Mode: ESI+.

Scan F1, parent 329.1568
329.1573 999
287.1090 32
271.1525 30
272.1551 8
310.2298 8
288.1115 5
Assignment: Best ion formula, uncertain: C14H26NaO7+. Retention time: 3.3 min.
Assigned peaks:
- 287.1090 C11H20NaO7+ loss of C3H6
- 329.1573 C14H26NaO7+ precursor

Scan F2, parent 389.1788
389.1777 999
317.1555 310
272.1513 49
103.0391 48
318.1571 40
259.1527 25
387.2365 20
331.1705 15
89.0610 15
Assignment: C16H30NaO9+; most likely C16H30O9 as [M+Na]+. No structure assigned. This scan alone may not settle the call. Retention time: 3.4 min.
Structure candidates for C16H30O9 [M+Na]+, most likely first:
- C=COCCOCCOCCOCCOCCOCCOCC(=O)O: 0.12
- none of these: 0.88
Assigned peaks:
- 103.0391 C4H7O3+
- 317.1555 C13H26NaO7+ loss of C3H4O2
- 331.1705 C14H28NaO7+ loss of C2H2O2
- 389.1777 C16H30NaO9+ precursor

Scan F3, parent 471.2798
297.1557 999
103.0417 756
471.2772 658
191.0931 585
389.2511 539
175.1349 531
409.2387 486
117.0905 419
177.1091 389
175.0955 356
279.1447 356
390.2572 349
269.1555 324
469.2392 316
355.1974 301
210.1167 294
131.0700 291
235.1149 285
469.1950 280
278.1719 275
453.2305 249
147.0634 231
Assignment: Best ion formula, uncertain: C21H43O11+. Some main peaks are unassigned, so the spectrum may be mixed. Retention time: 3.4 min.

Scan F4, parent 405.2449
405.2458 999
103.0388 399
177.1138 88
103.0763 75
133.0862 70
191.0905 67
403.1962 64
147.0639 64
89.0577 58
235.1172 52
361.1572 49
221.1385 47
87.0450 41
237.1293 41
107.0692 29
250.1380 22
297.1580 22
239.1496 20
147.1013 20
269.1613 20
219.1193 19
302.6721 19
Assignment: Low-mass fragments fit 107.0692 C4H11O3+, 103.0763 C5H11O2+, 103.0388 C4H7O3+, 87.0450 C4H7O2+. Formula: undetermined. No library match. Retention time: 3.4 min.

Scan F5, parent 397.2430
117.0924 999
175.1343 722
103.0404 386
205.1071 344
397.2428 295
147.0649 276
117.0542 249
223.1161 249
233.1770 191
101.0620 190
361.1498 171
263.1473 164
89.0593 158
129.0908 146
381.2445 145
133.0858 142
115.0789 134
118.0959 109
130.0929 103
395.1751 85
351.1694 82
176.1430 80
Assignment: Low-mass fragments fit 117.0542 C5H9O3+, 89.0593 C4H9O2+. Possible markers: 89.0593 (polyethylene glycol unit). Formula: undetermined. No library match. Retention time: 3.4 min.

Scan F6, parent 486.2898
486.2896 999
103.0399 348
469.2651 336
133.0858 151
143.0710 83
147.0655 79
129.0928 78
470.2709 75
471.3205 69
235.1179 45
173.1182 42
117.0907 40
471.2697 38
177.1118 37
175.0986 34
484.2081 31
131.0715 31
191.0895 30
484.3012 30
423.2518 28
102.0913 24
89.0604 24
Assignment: [M+NH4]+ of C21H40O11; a weak lead is C=CCOCCOCCOCCOCCOCCOCCOCCOCCOCC(=O)O or something close to it. Class: Carboxylic acids and derivatives. Retention time: 3.5 min.
Structure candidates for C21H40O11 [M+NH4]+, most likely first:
- C=CCOCCOCCOCCOCCOCCOCCOCCOCCOCC(=O)O: 0.37
- none of these: 0.63
Assigned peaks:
- 89.0604 C4H9O2+
- 103.0399 C4H7O3+
- 117.0907 C6H13O2+
- 133.0858 C6H13O3+
- 143.0710 C7H11O3+
- 147.0655 C6H11O4+
- 173.1182 C9H17O3+
- 177.1118 C8H17O4+
- 235.1179 C10H19O6+
- 469.2651 C21H41O11+ loss of NH3
- 486.2896 C21H44NO11+ precursor

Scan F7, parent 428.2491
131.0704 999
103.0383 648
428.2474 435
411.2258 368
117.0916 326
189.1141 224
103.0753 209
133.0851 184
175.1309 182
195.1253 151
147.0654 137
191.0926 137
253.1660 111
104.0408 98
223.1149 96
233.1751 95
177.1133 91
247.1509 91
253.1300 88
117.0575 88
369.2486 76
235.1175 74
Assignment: Low-mass fragments fit 117.0916 C6H13O2+, 103.0383 C4H7O3+. Formula: undetermined. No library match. Retention time: 3.5 min.

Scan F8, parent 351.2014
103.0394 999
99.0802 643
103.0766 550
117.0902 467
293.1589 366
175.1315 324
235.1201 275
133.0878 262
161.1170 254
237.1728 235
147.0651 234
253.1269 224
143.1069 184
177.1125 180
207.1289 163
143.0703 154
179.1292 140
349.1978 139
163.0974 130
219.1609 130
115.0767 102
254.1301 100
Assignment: Best ion formula, uncertain: C16H31O8+. This ion alone may not settle the call. Retention time: 3.5 min.
Assigned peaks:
- 99.0802 C6H11O+
- 103.0394 C4H7O3+
- 117.0902 C6H13O2+
- 143.0703 C7H11O3+
- 143.1069 C8H15O2+
- 147.0651 C6H11O4+
- 161.1170 C8H17O3+ loss of C8H14O5
- 163.0974 C7H15O4+ loss of C9H16O4
- 175.1315 C9H19O3+ loss of C7H12O5
- 177.1125 C8H17O4+ loss of C8H14O4
- 253.1269 C10H21O7+ loss of C6H10O
- 293.1589 C13H25O7+ loss of C3H6O

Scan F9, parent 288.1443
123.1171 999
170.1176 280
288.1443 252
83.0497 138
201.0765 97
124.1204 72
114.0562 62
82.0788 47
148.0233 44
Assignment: Best ion formula, uncertain: C13H22NO6+. Retention time: 3.5 min.
Assigned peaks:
- 83.0497 C5H7O+
- 123.1171 C9H15+ loss of C4H7NO6
- 148.0233 C4H6NO5+ loss of C9H16O
- 170.1176 C9H16NO2+ loss of C4H6O4
- 201.0765 C9H13O5+ loss of C4H9NO
- 288.1443 C13H22NO6+ precursor

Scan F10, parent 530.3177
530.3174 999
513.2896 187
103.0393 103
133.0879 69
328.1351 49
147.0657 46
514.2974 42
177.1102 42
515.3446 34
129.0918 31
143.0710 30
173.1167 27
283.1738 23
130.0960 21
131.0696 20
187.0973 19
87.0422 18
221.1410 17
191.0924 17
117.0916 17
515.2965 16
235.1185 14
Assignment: Neutral losses: NH3 to 513.2896. Low-mass fragments fit 129.0918 C7H13O2+, 117.0916 C6H13O2+, 103.0393 C4H7O3+. Formula: undetermined. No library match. Retention time: 3.6 min.

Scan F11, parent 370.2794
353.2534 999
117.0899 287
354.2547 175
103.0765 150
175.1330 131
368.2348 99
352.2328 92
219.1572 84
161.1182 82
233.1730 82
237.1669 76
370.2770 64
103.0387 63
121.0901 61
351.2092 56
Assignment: Neutral losses: NH3 to 353.2534. Low-mass fragments fit 103.0765 C5H11O2+, 103.0387 C4H7O3+. Formula: undetermined. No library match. Retention time: 3.6 min.

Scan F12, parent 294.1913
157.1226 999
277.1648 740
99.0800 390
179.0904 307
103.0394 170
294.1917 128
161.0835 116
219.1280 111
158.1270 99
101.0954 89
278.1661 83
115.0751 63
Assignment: C13H28NO6+; most likely C13H24O6 as [M+NH4]+. No structure assigned. Retention time: 3.6 min.
Assigned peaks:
- 99.0800 C6H11O+ loss of C7H17NO5
- 101.0954 C6H13O+ loss of C7H15NO5
- 103.0394 C4H7O3+ loss of C9H21NO3
- 115.0751 C6H11O2+ loss of C7H17NO4
- 157.1226 C9H17O2+ loss of C4H11NO4
- 161.0835 C10H11NO+•
- 179.0904 C7H15O5+ loss of C6H13NO
- 277.1648 C13H25O6+ loss of NH3
- 294.1917 C13H28NO6+ precursor

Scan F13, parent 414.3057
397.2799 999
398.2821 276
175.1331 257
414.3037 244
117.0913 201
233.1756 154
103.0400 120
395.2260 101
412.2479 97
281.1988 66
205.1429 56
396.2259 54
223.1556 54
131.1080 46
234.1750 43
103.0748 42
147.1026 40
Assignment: Neutral losses: NH3 to 397.2799. Formula: undetermined. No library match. Retention time: 3.6 min.

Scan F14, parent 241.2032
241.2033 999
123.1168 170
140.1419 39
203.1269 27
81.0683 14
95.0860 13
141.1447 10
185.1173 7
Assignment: Formula: undetermined. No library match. Retention time: 3.7 min.

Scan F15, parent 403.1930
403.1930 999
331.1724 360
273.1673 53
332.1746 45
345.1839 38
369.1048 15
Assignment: C17H32NaO9+; most likely C17H32O9 as [M+Na]+. No structure assigned. Class: Carboxylic acids and derivatives. Retention time: 3.7 min.
Structure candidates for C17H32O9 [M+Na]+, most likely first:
- C=CCOCCOCCOCCOCCOCCOCCOCC(=O)O: 0.21
- C=COCCOCCOCCOCCOCCOCCOCCC(=O)O: 0.13
- C=CC(=O)OCCOCCOCCOCCOCCOCCOCCO: 0.04
- none of these: 0.62

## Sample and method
Mass spectrometer: maXis
Run type: blank
Dataset: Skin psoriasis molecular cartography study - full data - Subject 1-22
